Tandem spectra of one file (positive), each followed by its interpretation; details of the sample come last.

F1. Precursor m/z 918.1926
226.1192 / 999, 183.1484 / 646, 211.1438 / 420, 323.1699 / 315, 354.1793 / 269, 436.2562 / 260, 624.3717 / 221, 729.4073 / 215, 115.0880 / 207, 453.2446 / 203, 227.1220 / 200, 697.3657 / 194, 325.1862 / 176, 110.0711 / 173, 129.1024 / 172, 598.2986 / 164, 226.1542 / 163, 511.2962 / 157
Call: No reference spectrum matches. No formula scored well. By mass alone: 129.1024 C6H13N2O+, 110.0711 C5H8N3+. RT 5.0 min.

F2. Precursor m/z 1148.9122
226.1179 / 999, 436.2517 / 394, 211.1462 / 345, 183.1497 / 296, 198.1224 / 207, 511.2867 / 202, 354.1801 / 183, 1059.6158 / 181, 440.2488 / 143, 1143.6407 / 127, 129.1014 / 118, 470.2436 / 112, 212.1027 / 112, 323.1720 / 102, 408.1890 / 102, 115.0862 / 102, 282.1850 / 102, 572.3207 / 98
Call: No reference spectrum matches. No formula scored well. By mass alone: 115.0862 C5H11N2O+. RT 5.0 min.

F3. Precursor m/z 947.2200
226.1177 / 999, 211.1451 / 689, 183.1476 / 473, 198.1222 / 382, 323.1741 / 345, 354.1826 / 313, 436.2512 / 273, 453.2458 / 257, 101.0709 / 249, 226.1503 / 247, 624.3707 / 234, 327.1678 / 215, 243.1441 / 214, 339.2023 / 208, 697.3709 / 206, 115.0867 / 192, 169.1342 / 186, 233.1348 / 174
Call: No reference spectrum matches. No formula scored well. By mass alone: 169.1342 C9H17N2O+, 115.0867 C5H11N2O+, 101.0709 C4H9N2O+. RT 5.2 min.

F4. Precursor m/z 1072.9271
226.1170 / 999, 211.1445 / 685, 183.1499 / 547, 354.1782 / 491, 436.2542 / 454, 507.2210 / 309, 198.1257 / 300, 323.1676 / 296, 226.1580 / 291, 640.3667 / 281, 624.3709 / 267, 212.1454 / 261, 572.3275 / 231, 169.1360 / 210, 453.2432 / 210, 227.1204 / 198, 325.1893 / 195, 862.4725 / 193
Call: Tentative composition C70H122NO6+. Some main peaks are unassigned, so the spectrum may be mixed. RT 5.4 min.

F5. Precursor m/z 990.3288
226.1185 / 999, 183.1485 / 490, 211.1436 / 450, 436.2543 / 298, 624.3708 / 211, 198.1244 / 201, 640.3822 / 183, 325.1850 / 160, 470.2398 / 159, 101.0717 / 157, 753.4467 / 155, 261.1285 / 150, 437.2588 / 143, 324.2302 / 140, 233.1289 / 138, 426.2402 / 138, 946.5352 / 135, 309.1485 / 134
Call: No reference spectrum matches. No formula scored well. By mass alone: 101.0717 C4H9N2O+. RT 5.4 min.

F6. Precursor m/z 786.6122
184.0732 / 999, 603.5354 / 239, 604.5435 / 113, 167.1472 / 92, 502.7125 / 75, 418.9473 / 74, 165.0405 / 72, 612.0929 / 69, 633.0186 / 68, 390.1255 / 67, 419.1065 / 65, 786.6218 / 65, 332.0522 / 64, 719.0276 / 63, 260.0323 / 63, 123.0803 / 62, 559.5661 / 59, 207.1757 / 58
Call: Tentative composition C43H85N3O7P+. Estimated probability 0.63. RT 6.3 min.

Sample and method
Organism: Homo sapiens
Mass spectrometer: maXis
Clinical group: healthy
Extract: methanol-water (4:1)
Method: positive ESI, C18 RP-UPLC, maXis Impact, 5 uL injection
Material: breast milk
Repository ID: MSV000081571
